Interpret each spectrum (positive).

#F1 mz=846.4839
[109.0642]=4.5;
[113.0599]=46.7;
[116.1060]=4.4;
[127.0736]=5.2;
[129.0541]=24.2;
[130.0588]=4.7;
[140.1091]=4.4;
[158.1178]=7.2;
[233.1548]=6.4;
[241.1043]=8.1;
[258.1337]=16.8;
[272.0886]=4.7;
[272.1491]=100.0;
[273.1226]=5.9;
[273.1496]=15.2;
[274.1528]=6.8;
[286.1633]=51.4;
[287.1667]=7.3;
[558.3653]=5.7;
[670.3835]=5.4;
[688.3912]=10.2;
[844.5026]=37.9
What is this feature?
Tentative composition C42H72NO16+. Retention 5.1 min.
Annotated peaks: m/z 109.0642 C7H9O+; m/z 113.0599 C6H9O2+; m/z 116.1060 C6H14NO+; m/z 129.0541 C6H9O3+; m/z 158.1178 C8H16NO2+; m/z 258.1337 C12H20NO5+; m/z 272.1491 C13H22NO5+; m/z 286.1633 C14H24NO5+; m/z 688.3912 C34H58NO13+ (C8H14O3 lost)

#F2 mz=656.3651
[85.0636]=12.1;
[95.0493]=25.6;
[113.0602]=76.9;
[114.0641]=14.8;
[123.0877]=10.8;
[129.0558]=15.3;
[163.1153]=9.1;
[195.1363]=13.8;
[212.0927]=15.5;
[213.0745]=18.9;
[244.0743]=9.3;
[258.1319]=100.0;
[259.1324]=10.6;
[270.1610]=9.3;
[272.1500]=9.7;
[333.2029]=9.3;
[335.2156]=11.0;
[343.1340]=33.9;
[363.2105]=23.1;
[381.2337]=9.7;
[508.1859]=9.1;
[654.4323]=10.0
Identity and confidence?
By mass alone: 95.0493 C6H7O+. Retention 5.1 min.

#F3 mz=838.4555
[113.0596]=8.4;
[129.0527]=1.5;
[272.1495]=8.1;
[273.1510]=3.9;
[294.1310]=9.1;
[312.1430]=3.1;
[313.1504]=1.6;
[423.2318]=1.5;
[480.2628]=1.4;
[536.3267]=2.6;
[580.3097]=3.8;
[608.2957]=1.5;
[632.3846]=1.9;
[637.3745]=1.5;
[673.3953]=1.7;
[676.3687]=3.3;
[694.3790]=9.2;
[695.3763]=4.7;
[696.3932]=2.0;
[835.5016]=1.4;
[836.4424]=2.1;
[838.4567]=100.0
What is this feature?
By mass alone: 113.0596 C6H9O2+. Retention 5.2 min.

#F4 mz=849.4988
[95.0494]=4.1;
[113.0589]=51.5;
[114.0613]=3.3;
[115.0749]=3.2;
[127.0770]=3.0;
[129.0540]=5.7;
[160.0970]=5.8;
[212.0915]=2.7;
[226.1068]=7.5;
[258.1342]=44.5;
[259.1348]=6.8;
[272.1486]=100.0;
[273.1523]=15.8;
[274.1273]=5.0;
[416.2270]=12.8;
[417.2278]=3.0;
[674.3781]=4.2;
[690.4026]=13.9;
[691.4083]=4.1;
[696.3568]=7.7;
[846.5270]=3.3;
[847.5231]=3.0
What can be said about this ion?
By mass alone: 160.0970 C7H14NO3+, 129.0540 C6H9O3+. Retention 5.3 min.

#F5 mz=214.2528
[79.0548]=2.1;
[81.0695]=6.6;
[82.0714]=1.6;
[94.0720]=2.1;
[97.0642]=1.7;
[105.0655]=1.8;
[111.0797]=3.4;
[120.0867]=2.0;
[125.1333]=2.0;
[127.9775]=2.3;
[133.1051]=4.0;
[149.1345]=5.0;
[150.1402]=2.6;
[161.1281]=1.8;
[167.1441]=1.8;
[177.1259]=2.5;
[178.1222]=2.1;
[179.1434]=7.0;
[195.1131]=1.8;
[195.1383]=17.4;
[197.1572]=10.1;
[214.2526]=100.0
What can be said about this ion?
Tentative composition C14H32N+. Retention 5.3 min.

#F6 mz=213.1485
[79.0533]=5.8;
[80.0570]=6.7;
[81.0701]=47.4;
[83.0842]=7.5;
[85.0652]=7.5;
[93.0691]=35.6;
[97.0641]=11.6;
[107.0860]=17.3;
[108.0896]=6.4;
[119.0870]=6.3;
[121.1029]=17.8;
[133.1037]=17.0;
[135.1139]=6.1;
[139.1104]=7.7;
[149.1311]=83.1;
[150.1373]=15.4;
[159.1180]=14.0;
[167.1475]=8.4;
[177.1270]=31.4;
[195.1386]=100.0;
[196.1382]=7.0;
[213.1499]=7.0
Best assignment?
Composition C12H21O3+; not identified further. Another ion of the same compound would help confirm this. Retention 5.5 min.

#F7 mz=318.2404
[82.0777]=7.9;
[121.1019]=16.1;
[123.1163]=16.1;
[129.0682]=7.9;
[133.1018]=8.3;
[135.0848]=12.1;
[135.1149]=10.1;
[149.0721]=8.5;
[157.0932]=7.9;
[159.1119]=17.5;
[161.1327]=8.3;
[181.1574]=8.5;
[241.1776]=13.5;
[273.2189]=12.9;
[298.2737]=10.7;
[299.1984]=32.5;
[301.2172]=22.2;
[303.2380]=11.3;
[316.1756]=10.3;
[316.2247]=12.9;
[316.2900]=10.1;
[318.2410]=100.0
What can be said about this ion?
Neutral losses: CH3NO to 273.2189. By mass alone: 123.1163 C9H15+. Retention 5.5 min.

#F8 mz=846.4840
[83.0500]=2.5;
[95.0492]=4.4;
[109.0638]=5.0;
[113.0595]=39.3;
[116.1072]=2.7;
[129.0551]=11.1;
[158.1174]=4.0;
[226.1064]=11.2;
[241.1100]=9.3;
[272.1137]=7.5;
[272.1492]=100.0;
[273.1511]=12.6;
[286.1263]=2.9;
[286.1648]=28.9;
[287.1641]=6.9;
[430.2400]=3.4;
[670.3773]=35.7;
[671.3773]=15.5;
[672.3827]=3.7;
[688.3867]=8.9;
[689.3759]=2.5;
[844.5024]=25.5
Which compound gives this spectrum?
Tentative composition C42H72NO16+. Retention 5.5 min.
Annotated peaks: m/z 95.0492 C6H7O+; m/z 109.0638 C7H9O+; m/z 113.0595 C6H9O2+; m/z 129.0551 C6H9O3+; m/z 158.1174 C8H16NO2+; m/z 226.1064 C11H16NO4+; m/z 272.1492 C13H22NO5+; m/z 286.1648 C14H24NO5+; m/z 287.1641 C18H23O3+; m/z 670.3773 C34H56NO12+ (C8H16O4 lost)

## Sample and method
Species: Homo sapiens
MS platform: maXis impact HD
Extract: 90% ethanol-water
Method: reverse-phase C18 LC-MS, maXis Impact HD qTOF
Material: stool (fecal swab)
Title: American Gut Phase 1 - Metabolomics
MassIVE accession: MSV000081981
